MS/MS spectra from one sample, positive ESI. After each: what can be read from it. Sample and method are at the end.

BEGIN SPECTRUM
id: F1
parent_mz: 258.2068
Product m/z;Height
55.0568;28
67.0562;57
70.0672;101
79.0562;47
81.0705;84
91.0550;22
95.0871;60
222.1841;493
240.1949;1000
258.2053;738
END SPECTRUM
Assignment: C14H28NO3+; most likely C14H27NO3 as [M+H]+. No structure assigned. This scan alone may not settle the call. Confidence 0.79. Retention 9.4 min.
Structure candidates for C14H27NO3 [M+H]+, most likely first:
CC1NC(CCCCCCCC(=O)O)CCC1O (0.17)
other (0.83)

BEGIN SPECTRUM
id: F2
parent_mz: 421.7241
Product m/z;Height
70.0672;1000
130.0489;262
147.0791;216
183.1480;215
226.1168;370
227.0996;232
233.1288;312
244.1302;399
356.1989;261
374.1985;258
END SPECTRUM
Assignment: Unknown. Retention 9.5 min.

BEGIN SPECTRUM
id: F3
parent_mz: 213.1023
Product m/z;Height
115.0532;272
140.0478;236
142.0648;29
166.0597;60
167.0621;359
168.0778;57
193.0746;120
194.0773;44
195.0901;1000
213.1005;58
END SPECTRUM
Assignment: Ion formula probably C13H13N2O+. Another ion of the same compound would help confirm this. Retention 9.5 min.

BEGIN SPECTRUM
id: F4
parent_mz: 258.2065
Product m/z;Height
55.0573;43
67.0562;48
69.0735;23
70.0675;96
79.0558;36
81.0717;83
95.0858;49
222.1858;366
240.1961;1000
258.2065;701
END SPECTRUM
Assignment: C14H28NO3+; most likely C14H27NO3 as [M+H]+. No structure assigned. This scan alone may not settle the call. Confidence 0.86. Retention 9.5 min.
Structure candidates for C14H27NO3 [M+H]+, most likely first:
CC1NC(CCCCCCCC(=O)O)CCC1O (0.19)
other (0.81)

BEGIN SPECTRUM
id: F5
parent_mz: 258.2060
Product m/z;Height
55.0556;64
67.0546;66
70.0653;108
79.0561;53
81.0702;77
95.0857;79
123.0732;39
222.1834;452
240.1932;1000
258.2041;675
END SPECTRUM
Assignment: By mass alone: 95.0857 C7H11+, 81.0702 C6H9+, 70.0653 C4H8N+, 67.0546 C5H7+. Retention 9.5 min.

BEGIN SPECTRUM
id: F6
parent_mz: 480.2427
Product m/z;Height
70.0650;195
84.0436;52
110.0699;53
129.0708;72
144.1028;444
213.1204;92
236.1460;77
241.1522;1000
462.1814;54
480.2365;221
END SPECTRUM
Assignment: C22H34N5O7+; most likely C22H33N5O7 as [M+H]+. No structure assigned. This scan alone may not settle the call. Confidence 0.84. Retention 9.5 min.

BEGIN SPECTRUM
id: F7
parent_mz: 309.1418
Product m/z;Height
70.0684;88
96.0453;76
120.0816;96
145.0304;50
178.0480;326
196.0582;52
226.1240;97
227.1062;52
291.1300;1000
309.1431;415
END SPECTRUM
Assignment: Ion formula probably C15H21N2O5+. This scan alone may not settle the call. Retention 9.5 min.

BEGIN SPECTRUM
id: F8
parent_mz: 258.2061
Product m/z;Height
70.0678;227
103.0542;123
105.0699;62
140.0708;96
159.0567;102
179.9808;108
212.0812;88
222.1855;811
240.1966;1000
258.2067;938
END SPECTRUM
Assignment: Main product ions: 240.1966 C14H26NO2+, 222.1855 C14H24NO+, 140.0708 C7H10NO2+, 103.0542 C8H7+. C14H28NO3+; most likely C14H27NO3 as [M+H]+. No structure assigned. Confidence 0.90. Retention 9.5 min.
Structure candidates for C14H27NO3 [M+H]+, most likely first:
CC1NC(CCCCCCCC(=O)O)CCC1O (0.20)
other (0.80)

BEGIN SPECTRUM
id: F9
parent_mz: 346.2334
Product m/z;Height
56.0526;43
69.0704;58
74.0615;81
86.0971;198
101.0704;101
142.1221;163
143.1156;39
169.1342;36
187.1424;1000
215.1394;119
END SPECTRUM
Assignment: Composition C16H32N3O5+; not identified further. Retention 9.5 min.

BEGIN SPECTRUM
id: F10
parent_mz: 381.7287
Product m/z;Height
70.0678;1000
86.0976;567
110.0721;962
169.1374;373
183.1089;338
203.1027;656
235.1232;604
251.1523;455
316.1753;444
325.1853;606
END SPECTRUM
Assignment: By mass alone: 86.0976 C5H12N+. Possible markers: 86.0976 (leucine or isoleucine immonium). Retention 9.5 min.

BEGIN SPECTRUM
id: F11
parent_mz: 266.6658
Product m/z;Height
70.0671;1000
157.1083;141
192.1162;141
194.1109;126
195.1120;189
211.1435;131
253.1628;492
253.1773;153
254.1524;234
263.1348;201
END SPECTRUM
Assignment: Unassigned. Retention 9.5 min.

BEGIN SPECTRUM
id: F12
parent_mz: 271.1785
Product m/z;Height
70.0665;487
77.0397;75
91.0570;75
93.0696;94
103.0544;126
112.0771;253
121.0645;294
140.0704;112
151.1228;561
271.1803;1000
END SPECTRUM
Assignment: By mass alone: 151.1228 C9H15N2+, 103.0544 C8H7+, 93.0696 C7H9+, 77.0397 C6H5+. Retention 9.5 min.

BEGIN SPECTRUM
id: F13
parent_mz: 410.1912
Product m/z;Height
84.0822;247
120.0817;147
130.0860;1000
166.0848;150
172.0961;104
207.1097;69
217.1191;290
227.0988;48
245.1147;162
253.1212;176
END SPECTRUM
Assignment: Main product ions: 253.1212 C17H17O2+, 245.1147 C10H17N2O5+, 217.1191 C9H17N2O4+, 172.0961 C8H14NO3+, 130.0860 C6H12NO2+, 120.0817 C8H10N+. C19H28N3O7+; most likely C19H27N3O7 as [M+H]+. No structure assigned. Confidence 0.83. Retention 9.5 min.

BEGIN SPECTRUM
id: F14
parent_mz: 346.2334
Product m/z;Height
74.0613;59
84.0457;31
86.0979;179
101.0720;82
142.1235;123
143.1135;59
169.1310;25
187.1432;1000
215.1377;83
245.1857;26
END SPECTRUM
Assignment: [M+H]+ of C16H31N3O5; a weak lead is Thr-Ile-Leu, CCC(C)C(NC(=O)C(N)C(C)O)C(=O)NC(CC(C)C)C(=O)O or something close to it. Class: Polypeptides. This scan alone may not settle the call. Confidence 0.51. Retention 9.6 min.
Structure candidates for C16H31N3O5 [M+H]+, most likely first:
Thr-Ile-Leu, CCC(C)C(NC(=O)C(N)C(C)O)C(=O)NC(CC(C)C)C(=O)O (0.08)
Thr-Ile-Ile, CCC(C)C(NC(=O)C(NC(=O)C(N)C(C)O)C(C)CC)C(=O)O (0.04)
Thr-Leu-Leu, CC(C)CC(NC(=O)C(CC(C)C)NC(=O)C(N)C(C)O)C(=O)O (0.04)
Thr-Leu-Ile, CCC(C)C(NC(=O)C(CC(C)C)NC(=O)C(N)C(C)O)C(=O)O (0.04)
other (0.80)

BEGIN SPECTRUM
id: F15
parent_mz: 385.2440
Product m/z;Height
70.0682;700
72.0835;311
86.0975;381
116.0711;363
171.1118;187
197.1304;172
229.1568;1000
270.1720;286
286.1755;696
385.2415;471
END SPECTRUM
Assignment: Composition C18H33N4O5+; not identified further. This scan alone may not settle the call. Retention 9.6 min.

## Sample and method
Source given for the study: vinegar
Mass spectrometer: Agilent 5977B,  TripleTOF5600
Material: commercial vinegar
Project: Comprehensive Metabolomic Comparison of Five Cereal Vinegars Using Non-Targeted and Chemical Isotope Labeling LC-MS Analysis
